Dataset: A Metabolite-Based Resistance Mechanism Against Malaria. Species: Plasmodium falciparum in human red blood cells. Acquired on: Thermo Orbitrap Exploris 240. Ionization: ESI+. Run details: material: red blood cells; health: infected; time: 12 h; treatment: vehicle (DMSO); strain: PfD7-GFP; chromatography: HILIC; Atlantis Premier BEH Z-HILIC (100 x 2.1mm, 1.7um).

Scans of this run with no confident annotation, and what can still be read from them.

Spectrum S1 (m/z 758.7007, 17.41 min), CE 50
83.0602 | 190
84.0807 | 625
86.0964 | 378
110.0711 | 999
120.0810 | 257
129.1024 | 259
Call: By mass alone: 129.1024 C6H13N2O+, 120.0810 C8H10N+, 110.0711 C5H8N3+, 86.0964 C5H12N+, 84.0807 C5H10N+, 83.0602 C4H7N2+. Commonly read as 120.0810 (phenylalanine immonium), 110.0711 (histidine immonium), 86.0964 (leucine or isoleucine immonium), though other structures fit. The spectrum may be mixed.

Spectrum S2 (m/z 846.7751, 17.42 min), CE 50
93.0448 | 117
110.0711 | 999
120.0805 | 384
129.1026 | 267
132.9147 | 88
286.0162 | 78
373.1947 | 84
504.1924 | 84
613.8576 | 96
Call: By mass alone: 129.1026 C6H13N2O+, 120.0805 C8H10N+, 110.0711 C5H8N3+, 93.0448 C5H5N2+. Commonly read as 120.0805 (phenylalanine immonium), 110.0711 (histidine immonium), though other structures fit. The spectrum may be mixed.

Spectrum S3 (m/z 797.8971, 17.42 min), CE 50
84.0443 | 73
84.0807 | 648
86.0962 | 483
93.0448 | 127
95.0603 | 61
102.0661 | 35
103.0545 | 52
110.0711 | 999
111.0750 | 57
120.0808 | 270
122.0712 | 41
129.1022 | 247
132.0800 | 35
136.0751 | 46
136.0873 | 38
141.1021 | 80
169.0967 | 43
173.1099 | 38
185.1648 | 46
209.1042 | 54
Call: By mass alone: 141.1021 C7H13N2O+, 129.1022 C6H13N2O+, 120.0808 C8H10N+, 110.0711 C5H8N3+, 103.0545 C8H7+, 95.0603 C5H7N2+, 93.0448 C5H5N2+, 86.0962 C5H12N+, 84.0807 C5H10N+, 84.0443 C4H6NO+. Commonly read as 120.0808 (phenylalanine immonium), 110.0711 (histidine immonium), 86.0962 (leucine or isoleucine immonium), though other structures fit. The spectrum may be mixed.

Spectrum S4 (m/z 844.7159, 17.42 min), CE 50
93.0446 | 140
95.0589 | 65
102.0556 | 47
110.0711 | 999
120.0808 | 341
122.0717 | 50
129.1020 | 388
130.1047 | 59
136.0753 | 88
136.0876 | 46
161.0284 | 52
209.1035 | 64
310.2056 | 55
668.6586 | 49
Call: By mass alone: 136.0753 C8H10NO+, 129.1020 C6H13N2O+, 120.0808 C8H10N+, 110.0711 C5H8N3+, 93.0446 C5H5N2+. Commonly read as 120.0808 (phenylalanine immonium), 110.0711 (histidine immonium), though other structures fit. The spectrum may be mixed.

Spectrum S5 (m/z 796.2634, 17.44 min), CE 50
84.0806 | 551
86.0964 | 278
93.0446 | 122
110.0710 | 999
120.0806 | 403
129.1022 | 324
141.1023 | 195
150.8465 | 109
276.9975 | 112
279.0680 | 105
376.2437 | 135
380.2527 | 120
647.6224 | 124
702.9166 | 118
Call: By mass alone: 141.1023 C7H13N2O+, 129.1022 C6H13N2O+, 120.0806 C8H10N+, 110.0710 C5H8N3+, 93.0446 C5H5N2+, 86.0964 C5H12N+, 84.0806 C5H10N+. Commonly read as 120.0806 (phenylalanine immonium), 110.0710 (histidine immonium), 86.0964 (leucine or isoleucine immonium), though other structures fit. The spectrum may be mixed.

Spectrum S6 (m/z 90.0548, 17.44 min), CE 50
43.0043 | 64
44.0494 | 999 "C2H6N+"
72.0809 | 304
Call: Ion C3H8NO2+, likely [M+H]+ of C3H7NO2; structure open. (p = 0.83).
Ranked candidates for C3H7NO2 [M+H]+: Alanine, CC(N)C(=O)O, p=0.30; beta-Alanine, NCCC(=O)O, p=0.03; Sarcosine, CNCC(=O)O, p=0.03; not listed, p=0.64

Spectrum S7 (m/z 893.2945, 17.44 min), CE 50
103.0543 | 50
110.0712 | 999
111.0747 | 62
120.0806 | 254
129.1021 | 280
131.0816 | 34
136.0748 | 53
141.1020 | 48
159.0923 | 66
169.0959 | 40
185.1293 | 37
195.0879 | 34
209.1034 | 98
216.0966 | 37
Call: By mass alone: 129.1021 C6H13N2O+, 120.0806 C8H10N+, 110.0712 C5H8N3+. Commonly read as 120.0806 (phenylalanine immonium), 110.0712 (histidine immonium), though other structures fit. The spectrum may be mixed.

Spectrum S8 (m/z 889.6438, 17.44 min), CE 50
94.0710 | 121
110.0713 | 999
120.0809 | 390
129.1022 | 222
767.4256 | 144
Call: By mass alone: 129.1022 C6H13N2O+, 120.0809 C8H10N+, 110.0713 C5H8N3+. Commonly read as 120.0809 (phenylalanine immonium), 110.0713 (histidine immonium), though other structures fit. The spectrum may be mixed.

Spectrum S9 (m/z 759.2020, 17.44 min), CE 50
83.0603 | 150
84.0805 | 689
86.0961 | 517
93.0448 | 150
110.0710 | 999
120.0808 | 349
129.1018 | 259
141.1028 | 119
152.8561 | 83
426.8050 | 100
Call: By mass alone: 129.1018 C6H13N2O+, 120.0808 C8H10N+, 110.0710 C5H8N3+, 93.0448 C5H5N2+, 86.0961 C5H12N+, 84.0805 C5H10N+, 83.0603 C4H7N2+. Commonly read as 120.0808 (phenylalanine immonium), 110.0710 (histidine immonium), 86.0961 (leucine or isoleucine immonium), though other structures fit. The spectrum may be mixed.

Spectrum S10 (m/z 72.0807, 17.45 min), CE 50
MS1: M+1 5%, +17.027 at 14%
40.5145 | 64
42.6177 | 57
44.0495 | 130 "C2H6N+"
55.0540 | 394 "C4H7+"
59.0215 | 70
72.0808 | 999 "C4H10N+ (precursor)"
Call: Ion C4H10N+, likely [M+H]+ of C4H9N; structure open. (p = 0.84).
Ranked candidates for C4H9N [M+H]+: Pyrrolidine, C1CCNC1, p=0.18; N-methylprop-1-en-2-amine, C=C(C)NC, p=0.04; not listed, p=0.78

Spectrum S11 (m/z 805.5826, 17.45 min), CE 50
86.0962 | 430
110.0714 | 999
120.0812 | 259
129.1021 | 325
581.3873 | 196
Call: By mass alone: 129.1021 C6H13N2O+, 110.0714 C5H8N3+, 86.0962 C5H12N+. Commonly read as 110.0714 (histidine immonium), 86.0962 (leucine or isoleucine immonium), though other structures fit.

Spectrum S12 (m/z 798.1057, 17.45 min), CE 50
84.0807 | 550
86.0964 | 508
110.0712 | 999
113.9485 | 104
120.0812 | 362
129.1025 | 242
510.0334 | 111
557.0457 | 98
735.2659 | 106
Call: By mass alone: 129.1025 C6H13N2O+, 110.0712 C5H8N3+, 86.0964 C5H12N+, 84.0807 C5H10N+. Commonly read as 110.0712 (histidine immonium), 86.0964 (leucine or isoleucine immonium), 84.0807 (lysine or pipecolate immonium), though other structures fit. The spectrum may be mixed.

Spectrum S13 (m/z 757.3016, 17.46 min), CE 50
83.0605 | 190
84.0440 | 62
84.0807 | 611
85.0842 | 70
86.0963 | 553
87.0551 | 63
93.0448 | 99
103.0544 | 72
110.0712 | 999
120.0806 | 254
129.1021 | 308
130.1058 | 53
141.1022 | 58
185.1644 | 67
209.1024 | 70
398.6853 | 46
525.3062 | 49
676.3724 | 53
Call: By mass alone: 141.1022 C7H13N2O+, 129.1021 C6H13N2O+, 120.0806 C8H10N+, 110.0712 C5H8N3+, 103.0544 C8H7+, 93.0448 C5H5N2+, 87.0551 C3H7N2O+, 86.0963 C5H12N+, 84.0807 C5H10N+, 84.0440 C4H6NO+, 83.0605 C4H7N2+. Commonly read as 120.0806 (phenylalanine immonium), 110.0712 (histidine immonium), 86.0963 (leucine or isoleucine immonium), though other structures fit. Candidate ion formulas, none certain: C26H53N4O19S+ (score 0.30, explains 87%). The spectrum may be mixed.

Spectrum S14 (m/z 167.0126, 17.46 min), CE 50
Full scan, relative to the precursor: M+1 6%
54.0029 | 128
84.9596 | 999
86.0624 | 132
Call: Likely inorganic or metal-containing ion. This scan alone may not settle the call. (p = 0.78)

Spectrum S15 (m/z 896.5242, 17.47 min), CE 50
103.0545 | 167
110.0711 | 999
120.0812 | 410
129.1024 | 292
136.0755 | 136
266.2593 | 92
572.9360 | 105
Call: By mass alone: 136.0755 C8H10NO+, 129.1024 C6H13N2O+, 110.0711 C5H8N3+, 103.0545 C8H7+. Commonly read as 110.0711 (histidine immonium), though other structures fit. The spectrum may be mixed.

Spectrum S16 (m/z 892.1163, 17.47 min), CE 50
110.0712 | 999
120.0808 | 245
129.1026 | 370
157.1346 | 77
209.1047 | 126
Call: By mass alone: 129.1026 C6H13N2O+, 120.0808 C8H10N+, 110.0712 C5H8N3+. Commonly read as 120.0808 (phenylalanine immonium), 110.0712 (histidine immonium), though other structures fit. The spectrum may be mixed.

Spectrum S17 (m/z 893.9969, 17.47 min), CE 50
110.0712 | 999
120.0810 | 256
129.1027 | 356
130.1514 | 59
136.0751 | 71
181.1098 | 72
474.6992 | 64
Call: By mass alone: 120.0810 C8H10N+, 110.0712 C5H8N3+. Commonly read as 120.0810 (phenylalanine immonium), 110.0712 (histidine immonium), though other structures fit. The spectrum may be mixed.

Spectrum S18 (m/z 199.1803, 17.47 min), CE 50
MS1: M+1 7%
45.0726 | 265
74.0965 | 999 "C4H12N+"
83.0725 | 206
89.9912 | 202
Call: Ion formula probably C11H23N2O+. (p = 0.52).
Ranked candidates for C11H22N2O [M+H]+: 1-butyl-3-cyclohexylurea, CCCCNC(=O)NC1CCCCC1, p=0.15; not listed, p=0.85

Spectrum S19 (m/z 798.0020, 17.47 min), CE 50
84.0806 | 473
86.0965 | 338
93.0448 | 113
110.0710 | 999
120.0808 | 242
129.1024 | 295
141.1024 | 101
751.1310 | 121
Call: By mass alone: 141.1024 C7H13N2O+, 129.1024 C6H13N2O+, 120.0808 C8H10N+, 110.0710 C5H8N3+, 93.0448 C5H5N2+, 86.0965 C5H12N+, 84.0806 C5H10N+. Commonly read as 120.0808 (phenylalanine immonium), 110.0710 (histidine immonium), 86.0965 (leucine or isoleucine immonium), though other structures fit. The spectrum may be mixed.
